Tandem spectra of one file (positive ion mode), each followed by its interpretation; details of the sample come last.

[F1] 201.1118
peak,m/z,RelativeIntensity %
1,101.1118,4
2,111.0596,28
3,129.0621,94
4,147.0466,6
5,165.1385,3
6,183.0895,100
Best ion formula, uncertain: C10H17O4+. A better scan would help confirm this. Some main peaks are unassigned, so the spectrum may be mixed. RT 376 s.

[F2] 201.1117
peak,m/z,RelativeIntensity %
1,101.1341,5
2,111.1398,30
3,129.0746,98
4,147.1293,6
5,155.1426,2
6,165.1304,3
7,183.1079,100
Best ion formula, uncertain: C10H17O4+. A better scan would help confirm this. Some main peaks are unassigned, so the spectrum may be mixed. RT 374 s.

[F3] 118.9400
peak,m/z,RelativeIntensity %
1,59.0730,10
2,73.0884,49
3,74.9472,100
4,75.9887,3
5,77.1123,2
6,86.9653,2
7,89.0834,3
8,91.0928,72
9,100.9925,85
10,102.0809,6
Likely inorganic or metal-containing ion. A better scan would help confirm this. RT 375 s.

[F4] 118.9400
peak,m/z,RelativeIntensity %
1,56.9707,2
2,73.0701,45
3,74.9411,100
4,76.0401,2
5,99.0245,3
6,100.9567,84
Likely inorganic or metal-containing ion. RT 374 s.

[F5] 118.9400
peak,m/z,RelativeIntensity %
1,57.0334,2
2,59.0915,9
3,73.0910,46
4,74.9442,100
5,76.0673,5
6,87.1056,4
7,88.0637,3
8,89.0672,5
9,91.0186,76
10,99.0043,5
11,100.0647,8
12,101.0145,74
Likely inorganic or metal-containing ion. A better scan would help confirm this. RT 378 s.

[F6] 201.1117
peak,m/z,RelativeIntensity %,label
1,101.1137,4,
2,111.0817,29,C7H11O+ (C3H6O3 lost)
3,129.0901,96,C7H13O2+ (C3H4O2 lost)
4,147.1283,7,
5,155.0211,2,
6,165.0909,3,
7,173.0887,2,
8,183.0956,100,
Best ion formula, uncertain: C10H17O4+. A better scan would help confirm this. RT 375 s.

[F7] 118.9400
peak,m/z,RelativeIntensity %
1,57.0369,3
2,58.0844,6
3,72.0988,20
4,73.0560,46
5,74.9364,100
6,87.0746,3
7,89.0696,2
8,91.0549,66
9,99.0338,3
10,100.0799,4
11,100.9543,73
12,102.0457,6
Likely inorganic or metal-containing ion. A better scan would help confirm this. RT 377 s.

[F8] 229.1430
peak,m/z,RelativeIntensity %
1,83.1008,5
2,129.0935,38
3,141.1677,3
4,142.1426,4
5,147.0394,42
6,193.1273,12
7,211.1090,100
Best ion formula, uncertain: C12H21O4+. A better scan would help confirm this. Some main peaks are unassigned, so the spectrum may be mixed. RT 376 s.

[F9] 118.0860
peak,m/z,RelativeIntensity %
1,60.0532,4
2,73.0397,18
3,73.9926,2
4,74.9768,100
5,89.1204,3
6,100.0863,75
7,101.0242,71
Best ion formula, uncertain: C5H12NO2+. Some main peaks are unassigned, so the spectrum may be mixed. RT 374 s.

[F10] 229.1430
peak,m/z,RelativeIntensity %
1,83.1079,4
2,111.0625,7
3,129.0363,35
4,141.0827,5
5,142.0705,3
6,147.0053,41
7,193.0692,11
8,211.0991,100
Best ion formula, uncertain: C12H21O4+. A better scan would help confirm this. Some main peaks are unassigned, so the spectrum may be mixed. RT 375 s.

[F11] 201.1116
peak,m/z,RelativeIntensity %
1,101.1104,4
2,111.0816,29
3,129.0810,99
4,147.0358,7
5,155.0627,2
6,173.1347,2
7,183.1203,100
Best ion formula, uncertain: C10H17O4+. A better scan would help confirm this. Some main peaks are unassigned, so the spectrum may be mixed. RT 379 s.

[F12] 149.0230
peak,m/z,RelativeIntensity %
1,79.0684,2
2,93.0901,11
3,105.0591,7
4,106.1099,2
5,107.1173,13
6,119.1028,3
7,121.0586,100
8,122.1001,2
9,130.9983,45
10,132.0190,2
Best ion formula, uncertain: C8H5O3+. A better scan would help confirm this. Some main peaks are unassigned, so the spectrum may be mixed. RT 376 s.

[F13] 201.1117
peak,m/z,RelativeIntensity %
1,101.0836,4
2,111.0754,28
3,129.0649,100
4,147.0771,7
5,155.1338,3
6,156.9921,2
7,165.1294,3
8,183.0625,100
Best ion formula, uncertain: C10H17O4+. A better scan would help confirm this. Some main peaks are unassigned, so the spectrum may be mixed. RT 377 s.

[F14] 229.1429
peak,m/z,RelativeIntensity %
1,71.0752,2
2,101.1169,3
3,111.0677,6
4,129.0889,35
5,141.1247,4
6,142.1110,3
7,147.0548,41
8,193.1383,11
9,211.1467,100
Best ion formula, uncertain: C12H21O4+. A better scan would help confirm this. Some main peaks are unassigned, so the spectrum may be mixed. RT 377 s.

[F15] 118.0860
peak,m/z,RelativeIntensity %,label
1,72.0582,100,
2,72.9941,3,
3,75.0446,25,C3H7O2+ (C2H5N lost)
4,100.0440,16,
5,101.0449,15,
Best ion formula, uncertain: C5H12NO2+. RT 376 s.

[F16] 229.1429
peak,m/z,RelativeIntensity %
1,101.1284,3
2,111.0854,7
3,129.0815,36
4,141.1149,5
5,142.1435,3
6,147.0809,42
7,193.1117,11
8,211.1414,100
Ion C12H21O4+, likely [M+H]+ of C12H20O4; structure open. Some main peaks are unassigned, so the spectrum may be mixed. RT 378 s.

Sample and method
Source: Homo sapiens
Instrument: LTQ Orbitrap Velos (Thermo Scientific)
Material: maternal plasma
Dataset: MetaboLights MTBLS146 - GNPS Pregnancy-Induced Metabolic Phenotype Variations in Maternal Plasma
